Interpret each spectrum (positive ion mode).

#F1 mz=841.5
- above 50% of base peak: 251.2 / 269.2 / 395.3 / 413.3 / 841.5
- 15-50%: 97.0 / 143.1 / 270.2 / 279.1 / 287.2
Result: Tentative composition C43H69O16+. Retention time: 3.5 min.
Ranked candidates for C43H68O16 [M+H]+: CC1CCC2(OC1)OC1CC3C4CC=C5CC(O)CC(OC6OCC(O)C(OC7OCC(O)C(O)C7O)C6OC6OC(C)C(O)C(O)C6O)C5(C)C4CCC3(C)C1C2C, p=0.07 | CC1CCC2(OC1)OC1CC3C(CCC4C3CC=C3CC(OC5OC(CO)C(OC6OCC(O)C(O)C6O)C(O)C5OC5OC(C)C(O)C(O)C5O)CCC34C)C1C2C, p=0.05 | CC1CCC2(OC1)OC1CC3C4CC=C5CC(OC6OC(C)C(OC7OCC(O)C(O)C7O)C(O)C6OC6OCC(O)C(O)C6O)CCC5(C)C4CCC3(C)C1(O)C2C, p=0.03 | other, p=0.85

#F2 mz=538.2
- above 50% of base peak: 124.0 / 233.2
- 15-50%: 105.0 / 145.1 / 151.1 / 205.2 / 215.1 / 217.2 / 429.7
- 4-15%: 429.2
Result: Tentative composition C30H36NO8+. Retention time: 3.5 min.

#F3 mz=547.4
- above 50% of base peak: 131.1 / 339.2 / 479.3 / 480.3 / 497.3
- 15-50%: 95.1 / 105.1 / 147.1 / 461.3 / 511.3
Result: Tentative composition C32H51O7+. Retention time: 3.9 min.

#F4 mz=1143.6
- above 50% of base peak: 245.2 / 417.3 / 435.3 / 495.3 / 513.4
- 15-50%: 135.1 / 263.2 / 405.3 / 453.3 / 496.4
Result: Tentative composition C56H87O24+. Retention time: 3.1 min.
Ranked candidates for C56H86O24 [M+H]+: C=C(C=C(C)C)OC1C(O)C2(COC(C)=O)C(O)CC3(C)C(=CCC4C5(C)CCC(OC6OC(C(=O)OC7OC(CO)C(O)C(O)C7O)C(O)C(O)C6OC6OC(C(=O)O)C(O)C(O)C6O)C(C)(CO)C5CCC43C)C2CC1(C)C (in silico), p=0.11 | other, p=0.89

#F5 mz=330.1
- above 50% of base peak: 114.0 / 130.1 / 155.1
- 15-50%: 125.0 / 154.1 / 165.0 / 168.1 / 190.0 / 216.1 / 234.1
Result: Tentative composition C18H17ClNO3+. Retention time: 4.0 min.
Ranked candidates for C18H16ClNO3 [M+H]+: COc1cc(C=CC=CC=CC=Cc2[nH]ccc2Cl)oc(=O)c1, p=0.30 | Cc1c(O)cc(C=CC=CC=CC=Cc2[nH]ccc2Cl)oc1=O, p=0.12 | other, p=0.58

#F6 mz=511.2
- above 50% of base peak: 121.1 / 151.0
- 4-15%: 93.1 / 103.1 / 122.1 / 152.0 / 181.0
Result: Tentative composition C26H24N4NaO6+. This ion alone may not settle the call. Retention time: 2.8 min.

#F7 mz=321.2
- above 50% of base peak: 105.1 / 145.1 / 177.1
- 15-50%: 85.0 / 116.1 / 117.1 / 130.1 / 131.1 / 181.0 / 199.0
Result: Tentative composition C18H25O5+. Retention time: 3.5 min.

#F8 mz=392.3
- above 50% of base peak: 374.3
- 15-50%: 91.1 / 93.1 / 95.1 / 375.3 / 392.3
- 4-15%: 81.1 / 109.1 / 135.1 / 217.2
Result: Tentative composition C23H38NO4+. Retention time: 3.6 min.

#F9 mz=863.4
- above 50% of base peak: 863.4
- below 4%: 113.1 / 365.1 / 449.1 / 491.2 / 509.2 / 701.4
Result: Tentative composition C42H64NaO17+. Retention time: 2.7 min.
Ranked candidates for C42H64O17 [M+Na]+: Adynerigenin beta-neritrioside, COC1CC(OC2CCC3(C)C(CCC45OC46CCC(C4=CC(=O)OC4)C6(C)CCC35)C2)OC(C)C1OC1OC(COC2OC(CO)C(O)C(O)C2O)C(O)C(O)C1O, p=0.20 | COC1CC(OC2CCC3(C)C(CCC45CCC(C6=CC(=O)OC6)C(C)(CCC43)C5=O)C2)OC(C)C1OC1OC(COC2OC(CO)C(O)C(O)C2O)C(O)C(O)C1O, p=0.13 | COC1CC(OC2CCC3(C)C(=CCC4C3CCC3(C)C(C5=CC(=O)OC5)CCC43O)C2)OC(C)C1OC1OC(COC2OC(CO)C(O)C(O)C2O)C(O)C(O)C1O, p=0.07 | COC1CC(OC2CCC3(C)C(CCC4C3CCC3(C)C(C5=CC(=O)OC5)=CCC43O)C2)OC(C)C1OC1OC(COC2OC(CO)C(O)C(O)C2O)C(O)C(O)C1O, p=0.05 | COC1CC(OC2CCC3(C)C(CCC4C3CCC3(C)C(C5=CC(=O)OC5)=CCC43O)C2)OC(C)C1OC1OC(COCC2OC(O)C(O)C(O)C2O)C(O)C(O)C1O, p=0.04 | other, p=0.51

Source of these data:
Instrument: Maxis II HD Bruker q-TOF
This injection: run type: standard
Title: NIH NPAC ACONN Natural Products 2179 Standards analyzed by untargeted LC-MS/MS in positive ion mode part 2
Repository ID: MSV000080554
